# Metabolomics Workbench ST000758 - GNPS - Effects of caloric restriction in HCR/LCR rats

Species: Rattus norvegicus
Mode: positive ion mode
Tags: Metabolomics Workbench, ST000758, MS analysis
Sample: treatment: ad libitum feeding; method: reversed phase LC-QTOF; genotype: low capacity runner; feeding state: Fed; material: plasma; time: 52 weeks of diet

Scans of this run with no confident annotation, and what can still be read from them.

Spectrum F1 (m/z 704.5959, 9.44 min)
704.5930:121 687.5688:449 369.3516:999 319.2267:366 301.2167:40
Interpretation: Probably CE 20:5;O, C47H74O3, as [M+NH4]+. Estimated probability 0.88.
Assigned peaks: m/z 704.5930 precursor; m/z 687.5688 C47H75O3+ (NH3 lost); m/z 369.3516 C27H45+; m/z 319.2267 C20H31O3+

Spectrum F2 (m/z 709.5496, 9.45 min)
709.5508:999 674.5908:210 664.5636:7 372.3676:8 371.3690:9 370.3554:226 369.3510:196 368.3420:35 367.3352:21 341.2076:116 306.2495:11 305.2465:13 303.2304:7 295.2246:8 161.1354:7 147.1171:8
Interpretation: Probably CE 20:5;O, C47H74O3, as [M+Na]+. Another ion of the same compound would help confirm this. Estimated probability 0.81.
Assigned peaks: m/z 709.5508 precursor; m/z 341.2076 C20H30NaO3+

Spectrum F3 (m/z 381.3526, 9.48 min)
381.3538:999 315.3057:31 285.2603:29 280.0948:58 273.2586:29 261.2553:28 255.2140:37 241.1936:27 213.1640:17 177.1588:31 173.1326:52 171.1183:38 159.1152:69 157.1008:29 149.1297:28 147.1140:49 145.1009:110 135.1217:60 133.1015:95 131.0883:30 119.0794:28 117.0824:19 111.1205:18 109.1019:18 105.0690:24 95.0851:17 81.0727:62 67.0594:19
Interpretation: Best ion formula, uncertain: C28H45+.

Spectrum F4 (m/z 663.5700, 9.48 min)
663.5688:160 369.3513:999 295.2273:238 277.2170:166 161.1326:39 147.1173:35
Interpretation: Likely formula C45H74O3 ([M+H]+, ion C45H75O3+). Estimated probability 1.00.
Ranked candidates for C45H74O3 [M+H]+: CCCCCc1oc(CCCCCCC(=O)OC2CCC3(C)C(=CCC4C3CCC3(C)C(C(C)CCCC(C)C)CCC43)C2)c(C)c1C (14%); other (86%)
Assigned peaks: m/z 663.5688 precursor; m/z 369.3513 C27H45+; m/z 295.2273 C18H31O3+; m/z 277.2170 C18H29O2+

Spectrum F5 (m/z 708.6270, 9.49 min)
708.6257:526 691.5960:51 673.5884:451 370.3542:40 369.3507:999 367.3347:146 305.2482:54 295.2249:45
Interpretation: Tentatively CCCc1oc(CCCCCCCCCCC(=O)OC2CCC3(C)C(=CCC4C3CCC3(C)C(C(C)CCCC(C)C)CCC43)C2)c(C)c1C or a related isomer (C47H78O3, [M+NH4]+). Estimated probability 0.52.
Assigned peaks: m/z 708.6257 precursor; m/z 673.5884 C47H77O2+ (H2O + NH3 lost); m/z 369.3507 C27H45+; m/z 367.3347 C27H43+; m/z 305.2482 C20H33O2+; m/z 295.2249 C18H31O3+

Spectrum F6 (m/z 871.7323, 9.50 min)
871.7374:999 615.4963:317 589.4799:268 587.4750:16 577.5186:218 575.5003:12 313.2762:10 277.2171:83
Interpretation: Best ion formula, uncertain: C55H99O7+.
Assigned peaks: m/z 871.7374 precursor; m/z 615.4963 C39H67O5+; m/z 589.4799 C37H65O5+; m/z 577.5186 C37H69O4+; m/z 277.2171 C18H29O2+

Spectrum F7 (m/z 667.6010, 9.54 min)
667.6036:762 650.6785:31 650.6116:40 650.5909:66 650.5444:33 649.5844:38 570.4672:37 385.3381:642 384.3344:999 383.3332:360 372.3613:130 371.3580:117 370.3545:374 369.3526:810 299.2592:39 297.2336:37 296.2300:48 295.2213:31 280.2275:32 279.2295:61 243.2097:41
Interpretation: Best ion formula, uncertain: C45H79O3+. Much of the strong signal is not assigned to this ion.

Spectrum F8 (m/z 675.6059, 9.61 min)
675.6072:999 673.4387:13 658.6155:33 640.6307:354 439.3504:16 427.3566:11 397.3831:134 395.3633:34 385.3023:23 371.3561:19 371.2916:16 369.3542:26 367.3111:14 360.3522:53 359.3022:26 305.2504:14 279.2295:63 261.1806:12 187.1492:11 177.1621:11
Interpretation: Best ion formula, uncertain: C47H79O2+.
